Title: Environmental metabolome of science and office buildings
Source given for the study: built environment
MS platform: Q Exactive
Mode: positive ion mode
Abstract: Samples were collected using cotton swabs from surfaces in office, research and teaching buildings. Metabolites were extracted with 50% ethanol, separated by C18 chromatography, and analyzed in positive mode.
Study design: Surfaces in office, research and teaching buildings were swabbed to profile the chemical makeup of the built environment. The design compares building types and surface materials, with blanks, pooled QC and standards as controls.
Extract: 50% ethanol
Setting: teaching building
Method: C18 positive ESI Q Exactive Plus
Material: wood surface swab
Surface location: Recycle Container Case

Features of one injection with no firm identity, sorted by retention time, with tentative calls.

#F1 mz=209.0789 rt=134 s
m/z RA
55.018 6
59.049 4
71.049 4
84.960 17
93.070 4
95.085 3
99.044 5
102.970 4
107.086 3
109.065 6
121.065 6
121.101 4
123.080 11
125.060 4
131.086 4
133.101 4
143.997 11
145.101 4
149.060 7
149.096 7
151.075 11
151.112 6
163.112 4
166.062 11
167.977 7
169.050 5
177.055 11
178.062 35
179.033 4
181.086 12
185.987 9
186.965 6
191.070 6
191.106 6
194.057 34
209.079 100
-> By mass alone: 169.050 C8H9O4+, 149.096 C10H13O+, 133.101 C10H13+, 131.086 C10H11+, 125.060 C7H9O2+, 123.080 C8H11O+, 121.101 C9H13+, 121.065 C8H9O+, 109.065 C7H9O+, 107.086 C8H11+, 99.044 C5H7O2+, 95.085 C7H11+, 93.070 C7H9+, 71.049 C4H7O+, 59.049 C3H7O+, 55.018 C3H3O+. No formula scored well. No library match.

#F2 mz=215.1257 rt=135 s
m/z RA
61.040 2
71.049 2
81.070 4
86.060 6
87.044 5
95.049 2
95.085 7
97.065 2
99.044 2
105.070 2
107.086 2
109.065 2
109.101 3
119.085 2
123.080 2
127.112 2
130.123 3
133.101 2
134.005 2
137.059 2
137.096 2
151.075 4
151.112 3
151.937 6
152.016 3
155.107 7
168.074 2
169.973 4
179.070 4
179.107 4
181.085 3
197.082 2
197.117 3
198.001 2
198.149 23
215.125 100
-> Best ion formula, uncertain: C9H20NaO4+. Another ion of the same compound would help confirm this.

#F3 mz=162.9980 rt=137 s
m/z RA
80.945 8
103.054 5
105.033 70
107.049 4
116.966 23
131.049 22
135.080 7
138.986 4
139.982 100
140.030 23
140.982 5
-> Reads as inorganic or metal-containing ion. A better scan would help confirm this. (p = 0.78)

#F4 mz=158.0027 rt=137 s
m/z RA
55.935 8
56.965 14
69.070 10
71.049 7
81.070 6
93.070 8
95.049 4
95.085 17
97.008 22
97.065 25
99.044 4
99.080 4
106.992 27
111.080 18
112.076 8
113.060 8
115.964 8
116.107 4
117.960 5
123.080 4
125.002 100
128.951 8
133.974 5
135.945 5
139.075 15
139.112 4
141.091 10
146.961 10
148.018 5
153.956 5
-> No formula scored well. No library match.

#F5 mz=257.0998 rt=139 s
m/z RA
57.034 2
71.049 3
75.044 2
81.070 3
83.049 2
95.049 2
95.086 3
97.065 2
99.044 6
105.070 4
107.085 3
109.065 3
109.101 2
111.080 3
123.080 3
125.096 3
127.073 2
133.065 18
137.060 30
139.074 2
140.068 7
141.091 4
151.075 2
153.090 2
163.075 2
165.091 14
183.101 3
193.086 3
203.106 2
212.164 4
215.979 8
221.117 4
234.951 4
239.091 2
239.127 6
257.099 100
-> Best ion formula, uncertain: C10H18NaO6+. Another ion of the same compound would help confirm this. (p = 0.82).
Peak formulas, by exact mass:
- 257.099 C10H18NaO6+ (precursor)
- 183.101 C10H15O3+ (H3NaO3 lost)
- 165.091 C10H13O2+ (H5NaO4 lost)
- 163.075 C10H11O2+ (H7NaO4 lost)
- 153.090 C9H13O2+
- 151.075 C9H11O2+
- 141.091 C8H13O2+
- 137.060 C8H9O2+
- 133.065 C9H9O+
- 127.073 C5H12NaO2+
- 125.096 C8H13O+
- 123.080 C8H11O+
- 111.080 C7H11O+
- 109.101 C8H13+
- 109.065 C7H9O+
- 107.085 C8H11+
- 105.070 C8H9+
- 99.044 C5H7O2+
- 97.065 C6H9O+
- 95.086 C7H11+
- 95.049 C6H7O+
- 83.049 C5H7O+
- 81.070 C6H9+
- 75.044 C3H7O2+
- 71.049 C4H7O+
- 57.034 C3H5O+

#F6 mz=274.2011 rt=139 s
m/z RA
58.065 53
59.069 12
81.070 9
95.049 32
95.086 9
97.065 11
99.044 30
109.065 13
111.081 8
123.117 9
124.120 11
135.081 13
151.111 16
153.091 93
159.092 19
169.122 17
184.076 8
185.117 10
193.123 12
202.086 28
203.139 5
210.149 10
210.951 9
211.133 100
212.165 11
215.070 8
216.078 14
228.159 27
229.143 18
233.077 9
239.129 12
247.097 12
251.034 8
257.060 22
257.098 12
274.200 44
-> Best ion formula, uncertain: C14H28NO4+. (p = 0.81).
Peak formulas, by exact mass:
- 274.200 C14H28NO4+ (precursor)
- 229.143 C12H21O4+ (C2H7N lost)
- 228.159 C12H22NO3+ (C2H6O lost)
- 212.165 C12H22NO2+ (C2H6O2 lost)
- 211.133 C12H19O3+ (C2H9NO lost)
- 210.149 C12H20NO2+ (C2H8O2 lost)
- 193.123 C12H17O2+ (C2H11NO2 lost)
- 185.117 C10H17O3+ (C4H11NO lost)
- 169.122 C10H17O2+
- 135.081 C9H11O+
- 123.117 C9H15+
- 111.081 C7H11O+
- 109.065 C7H9O+
- 99.044 C5H7O2+
- 97.065 C6H9O+
- 95.086 C7H11+
- 95.049 C6H7O+
- 81.070 C6H9+

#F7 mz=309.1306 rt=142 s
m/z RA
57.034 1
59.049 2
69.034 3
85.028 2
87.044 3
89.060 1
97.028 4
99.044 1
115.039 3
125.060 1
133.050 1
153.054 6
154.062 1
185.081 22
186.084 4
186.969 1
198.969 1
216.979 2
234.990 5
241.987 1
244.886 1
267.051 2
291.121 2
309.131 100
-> Likely formula C14H22O6 ([M+Na]+, ion C14H22NaO6+). (p = 0.80).
Peak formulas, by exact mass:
- 309.131 C14H22NaO6+ (precursor)
- 291.121 C14H20NaO5+ (H2O lost)
- 185.081 C9H13O4+
- 153.054 C8H9O3+
- 133.050 C5H9O4+
- 125.060 C7H9O2+
- 115.039 C5H7O3+
- 99.044 C5H7O2+
- 97.028 C5H5O2+
- 89.060 C4H9O2+
- 87.044 C4H7O2+
- 85.028 C4H5O2+
- 69.034 C4H5O+
- 59.049 C3H7O+
- 57.034 C3H5O+

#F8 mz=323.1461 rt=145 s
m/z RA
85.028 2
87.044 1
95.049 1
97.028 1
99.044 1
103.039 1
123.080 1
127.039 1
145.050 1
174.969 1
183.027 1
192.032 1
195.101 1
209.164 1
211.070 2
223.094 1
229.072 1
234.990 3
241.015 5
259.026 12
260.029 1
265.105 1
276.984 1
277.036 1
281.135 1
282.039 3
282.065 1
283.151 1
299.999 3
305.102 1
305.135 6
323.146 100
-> Likely formula C15H24O6 ([M+Na]+, ion C15H24NaO6+).

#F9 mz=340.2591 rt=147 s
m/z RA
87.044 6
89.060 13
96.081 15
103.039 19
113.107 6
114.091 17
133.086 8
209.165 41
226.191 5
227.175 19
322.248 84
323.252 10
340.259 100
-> Likely formula C18H33N3O3 ([M+H]+, ion C18H34N3O3+). (p = 0.90).
Candidates, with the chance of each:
- O=C1CCCCCNC(=O)CCCCCNC(=O)CCCCCN1 as [M+H]+ (0.47)
- 6-[6-(6-aminohexanoylamino)hexanoylamino]hexanoic acid, NCCCCCC(=O)NCCCCCC(=O)NCCCCCC(=O)O as [M+H-H2O]+ (0.09)
- none of these (0.44)
Peak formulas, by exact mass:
- 340.259 C18H34N3O3+ (precursor)
- 322.248 C18H32N3O2+ (H2O lost)
- 227.175 C12H23N2O2+
- 226.191 C12H24N3O+
- 209.165 C12H21N2O+
- 114.091 C6H12NO+
- 113.107 C6H13N2+
- 103.039 C4H7O3+
- 96.081 C6H10N+
- 87.044 C4H7O2+

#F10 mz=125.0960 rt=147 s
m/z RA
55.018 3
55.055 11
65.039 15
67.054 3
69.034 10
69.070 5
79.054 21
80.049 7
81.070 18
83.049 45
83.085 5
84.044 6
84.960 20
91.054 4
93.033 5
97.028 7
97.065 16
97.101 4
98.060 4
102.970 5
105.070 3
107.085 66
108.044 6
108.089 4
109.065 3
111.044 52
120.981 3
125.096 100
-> Likely formula C8H12O ([M+H]+, ion C8H13O+). (p = 0.80).
Peak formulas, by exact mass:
- 125.096 C8H13O+ (precursor)
- 109.065 C7H9O+ (CH4 lost)
- 107.085 C8H11+ (H2O lost)
- 97.101 C7H13+ (CO lost)
- 97.065 C6H9O+ (C2H4 lost)
- 91.054 C7H7+ (CH6O lost)
- 83.085 C6H11+ (C2H2O lost)
- 83.049 C5H7O+ (C3H6 lost)
- 81.070 C6H9+ (C2H4O lost)
- 79.054 C6H7+ (C2H6O lost)
- 69.070 C5H9+ (C3H4O lost)
- 69.034 C4H5O+ (C4H8 lost)
- 67.054 C5H7+ (C3H6O lost)
- 65.039 C5H5+ (C3H8O lost)
- 55.055 C4H7+ (C4H6O lost)
- 55.018 C3H3O+ (C5H10 lost)

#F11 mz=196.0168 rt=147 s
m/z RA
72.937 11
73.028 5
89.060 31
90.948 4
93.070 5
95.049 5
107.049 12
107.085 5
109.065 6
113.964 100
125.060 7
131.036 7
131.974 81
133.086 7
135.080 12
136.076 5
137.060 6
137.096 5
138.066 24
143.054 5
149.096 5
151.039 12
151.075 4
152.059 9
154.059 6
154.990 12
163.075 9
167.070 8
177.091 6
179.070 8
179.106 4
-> Probably not a sample metabolite as such: iron adduct ion, FeC6H10N3O+. (p = 0.52)

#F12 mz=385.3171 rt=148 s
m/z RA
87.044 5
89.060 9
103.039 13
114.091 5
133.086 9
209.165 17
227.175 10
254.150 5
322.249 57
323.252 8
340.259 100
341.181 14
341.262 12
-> Mass differences fit C2H7N to 340.259. By mass alone: 133.086 C6H13O3+, 103.039 C4H7O3+, 89.060 C4H9O2+, 87.044 C4H7O2+. Tentative formulas, best first: C20H41N4O3+ (score 0.25, explains 71%). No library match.

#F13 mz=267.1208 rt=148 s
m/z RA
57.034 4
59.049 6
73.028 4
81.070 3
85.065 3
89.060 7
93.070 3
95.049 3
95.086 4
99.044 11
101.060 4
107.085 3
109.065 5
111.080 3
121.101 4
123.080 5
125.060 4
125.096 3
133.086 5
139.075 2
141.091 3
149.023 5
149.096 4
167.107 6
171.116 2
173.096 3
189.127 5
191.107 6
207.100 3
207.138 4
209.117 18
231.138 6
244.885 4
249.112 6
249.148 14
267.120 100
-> Likely formula C12H20O5 ([M+Na]+, ion C12H20NaO5+). (p = 0.84).
Peak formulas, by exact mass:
- 267.120 C12H20NaO5+ (precursor)
- 209.117 C12H17O3+ (H3NaO2 lost)
- 191.107 C12H15O2+ (H5NaO3 lost)
- 173.096 C12H13O+ (H7NaO4 lost)
- 167.107 C10H15O2+
- 149.096 C10H13O+
- 141.091 C8H13O2+
- 139.075 C8H11O2+
- 133.086 C6H13O3+
- 125.096 C8H13O+
- 125.060 C7H9O2+
- 123.080 C8H11O+
- 121.101 C9H13+
- 111.080 C7H11O+
- 109.065 C7H9O+
- 107.085 C8H11+
- 101.060 C5H9O2+
- 99.044 C5H7O2+
- 95.086 C7H11+
- 95.049 C6H7O+
- 93.070 C7H9+
- 89.060 C4H9O2+
- 85.065 C5H9O+
- 81.070 C6H9+
- 73.028 C3H5O2+
- 59.049 C3H7O+
- 57.034 C3H5O+

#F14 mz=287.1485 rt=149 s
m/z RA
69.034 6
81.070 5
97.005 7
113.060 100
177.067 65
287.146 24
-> Tentatively C=C(C)C(=O)OCCOCCOCCOC(=O)C(=C)C (C14H22O6, [M+H]+). A better scan would help confirm this. (p = 0.62).
Candidates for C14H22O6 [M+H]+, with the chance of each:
- C=C(C)C(=O)OCCOCCOCCOC(=O)C(=C)C (0.62)
- none of these (0.38)
Peak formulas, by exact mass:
- 287.146 C14H23O6+ (precursor)
- 113.060 C6H9O2+
- 81.070 C6H9+
- 69.034 C4H5O+

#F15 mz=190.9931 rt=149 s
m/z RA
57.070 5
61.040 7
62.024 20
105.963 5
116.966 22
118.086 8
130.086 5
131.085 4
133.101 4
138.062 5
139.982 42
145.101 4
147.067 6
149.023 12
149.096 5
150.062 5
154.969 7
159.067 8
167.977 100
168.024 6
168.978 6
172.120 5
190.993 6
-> Reads as inorganic or metal-containing ion. (p = 0.80)

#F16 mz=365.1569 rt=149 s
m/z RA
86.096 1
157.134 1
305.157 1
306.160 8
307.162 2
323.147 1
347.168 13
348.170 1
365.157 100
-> Best ion formula, uncertain: C17H26NaO7+. A better scan would help confirm this.
